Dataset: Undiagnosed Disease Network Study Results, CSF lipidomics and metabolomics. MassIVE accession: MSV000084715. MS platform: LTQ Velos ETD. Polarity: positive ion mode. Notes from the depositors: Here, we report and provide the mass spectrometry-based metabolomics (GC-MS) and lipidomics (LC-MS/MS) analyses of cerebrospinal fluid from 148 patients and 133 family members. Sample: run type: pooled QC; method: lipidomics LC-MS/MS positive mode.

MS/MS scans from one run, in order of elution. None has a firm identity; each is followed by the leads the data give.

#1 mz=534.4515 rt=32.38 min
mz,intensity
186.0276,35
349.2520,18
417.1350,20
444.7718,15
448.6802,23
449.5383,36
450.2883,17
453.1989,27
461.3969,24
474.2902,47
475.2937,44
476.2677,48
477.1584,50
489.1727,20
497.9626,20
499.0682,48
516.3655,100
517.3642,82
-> Ion formula probably C33H60NO4+. This scan alone may not settle the call. Much of the strong signal is not assigned to this ion.

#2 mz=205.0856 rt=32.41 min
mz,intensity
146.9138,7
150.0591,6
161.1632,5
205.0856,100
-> Ion formula probably C12H13O3+.

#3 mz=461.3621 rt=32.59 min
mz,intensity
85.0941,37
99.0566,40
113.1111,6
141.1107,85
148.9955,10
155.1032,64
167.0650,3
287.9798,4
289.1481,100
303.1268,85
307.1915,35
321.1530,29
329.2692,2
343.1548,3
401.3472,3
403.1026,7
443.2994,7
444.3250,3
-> Ion formula probably C29H49O4+. This ion alone may not settle the call. Much of the strong signal is not assigned to this ion.

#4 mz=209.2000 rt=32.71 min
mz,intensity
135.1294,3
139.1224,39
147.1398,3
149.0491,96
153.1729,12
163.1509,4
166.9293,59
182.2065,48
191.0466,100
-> Likely siloxane background ion. This scan alone may not settle the call.

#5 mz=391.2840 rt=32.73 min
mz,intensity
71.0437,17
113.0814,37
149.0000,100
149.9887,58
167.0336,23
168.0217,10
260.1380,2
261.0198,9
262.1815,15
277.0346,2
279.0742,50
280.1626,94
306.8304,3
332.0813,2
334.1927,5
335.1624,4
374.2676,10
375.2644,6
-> Ion formula probably C24H39O4+. Much of the strong signal is not assigned to this ion.

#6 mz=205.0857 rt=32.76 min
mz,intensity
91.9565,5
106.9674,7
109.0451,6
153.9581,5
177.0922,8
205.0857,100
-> Ion formula probably C12H13O3+. This scan alone may not settle the call.

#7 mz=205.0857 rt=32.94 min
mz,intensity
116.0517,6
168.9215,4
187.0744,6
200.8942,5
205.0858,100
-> Ion formula probably C12H13O3+. This scan alone may not settle the call.

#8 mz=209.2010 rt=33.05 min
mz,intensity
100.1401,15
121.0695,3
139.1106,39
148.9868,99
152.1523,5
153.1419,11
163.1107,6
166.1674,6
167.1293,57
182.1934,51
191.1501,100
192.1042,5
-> Ion formula C13H25N2+; adduct and structure open. This scan alone may not settle the call. Much of the strong signal is not assigned to this ion.

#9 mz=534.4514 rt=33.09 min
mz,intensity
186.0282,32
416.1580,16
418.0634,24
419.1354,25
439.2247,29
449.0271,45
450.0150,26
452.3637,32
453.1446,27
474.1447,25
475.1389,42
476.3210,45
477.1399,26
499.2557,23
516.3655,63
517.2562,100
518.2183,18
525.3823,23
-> Ion formula probably C33H60NO4+. This scan alone may not settle the call.

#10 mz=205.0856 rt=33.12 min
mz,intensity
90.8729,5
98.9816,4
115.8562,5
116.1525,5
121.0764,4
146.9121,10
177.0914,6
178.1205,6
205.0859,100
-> Ion formula probably C12H13O3+. This scan alone may not settle the call.

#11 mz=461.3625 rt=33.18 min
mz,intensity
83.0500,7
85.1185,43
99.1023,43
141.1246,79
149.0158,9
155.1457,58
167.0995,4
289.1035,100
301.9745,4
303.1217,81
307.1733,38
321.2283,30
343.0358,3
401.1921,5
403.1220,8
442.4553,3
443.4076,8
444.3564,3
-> Ion formula probably C29H49O4+. This ion alone may not settle the call. Much of the strong signal is not assigned to this ion.

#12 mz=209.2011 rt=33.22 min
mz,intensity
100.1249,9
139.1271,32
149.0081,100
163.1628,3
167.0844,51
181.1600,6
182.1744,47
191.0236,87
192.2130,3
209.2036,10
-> Likely siloxane background ion. This scan alone may not settle the call.

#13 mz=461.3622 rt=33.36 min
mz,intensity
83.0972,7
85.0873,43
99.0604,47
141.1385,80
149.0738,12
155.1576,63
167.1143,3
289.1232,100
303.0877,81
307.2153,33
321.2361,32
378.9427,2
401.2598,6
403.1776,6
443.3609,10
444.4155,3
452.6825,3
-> Ion formula probably C29H49O4+. This ion alone may not settle the call. Much of the strong signal is not assigned to this ion.

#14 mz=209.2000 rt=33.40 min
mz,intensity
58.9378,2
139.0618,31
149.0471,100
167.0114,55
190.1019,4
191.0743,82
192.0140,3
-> Likely siloxane background ion. This scan alone may not settle the call.

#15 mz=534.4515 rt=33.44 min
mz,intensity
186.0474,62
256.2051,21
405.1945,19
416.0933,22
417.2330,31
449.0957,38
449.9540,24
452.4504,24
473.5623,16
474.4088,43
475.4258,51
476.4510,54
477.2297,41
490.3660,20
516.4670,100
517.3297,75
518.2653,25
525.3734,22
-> Ion formula probably C33H60NO4+.

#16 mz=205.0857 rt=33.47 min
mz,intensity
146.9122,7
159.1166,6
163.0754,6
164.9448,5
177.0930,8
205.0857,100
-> Ion formula probably C12H13O3+.

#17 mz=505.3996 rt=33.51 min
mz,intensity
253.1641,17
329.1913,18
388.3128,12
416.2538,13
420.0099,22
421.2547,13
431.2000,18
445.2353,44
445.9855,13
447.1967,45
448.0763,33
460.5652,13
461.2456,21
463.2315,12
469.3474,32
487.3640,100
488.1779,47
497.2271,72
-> Ion formula probably C30H53N2O4+. This scan alone may not settle the call. Much of the strong signal is not assigned to this ion.

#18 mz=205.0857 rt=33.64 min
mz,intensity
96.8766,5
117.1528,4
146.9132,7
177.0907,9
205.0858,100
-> Ion formula probably C12H13O3+.

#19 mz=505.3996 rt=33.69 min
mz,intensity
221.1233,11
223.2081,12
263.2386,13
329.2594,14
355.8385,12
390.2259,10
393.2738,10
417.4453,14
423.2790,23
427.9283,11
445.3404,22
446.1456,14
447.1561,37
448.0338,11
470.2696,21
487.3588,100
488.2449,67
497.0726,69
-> Ion formula probably C30H53N2O4+. This scan alone may not settle the call. Much of the strong signal is not assigned to this ion.

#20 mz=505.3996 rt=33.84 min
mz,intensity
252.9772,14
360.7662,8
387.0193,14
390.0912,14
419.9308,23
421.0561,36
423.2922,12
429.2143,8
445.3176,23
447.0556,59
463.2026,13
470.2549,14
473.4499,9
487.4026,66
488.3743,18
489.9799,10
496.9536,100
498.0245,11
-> Ion formula probably C30H53N2O4+. This scan alone may not settle the call. Much of the strong signal is not assigned to this ion.
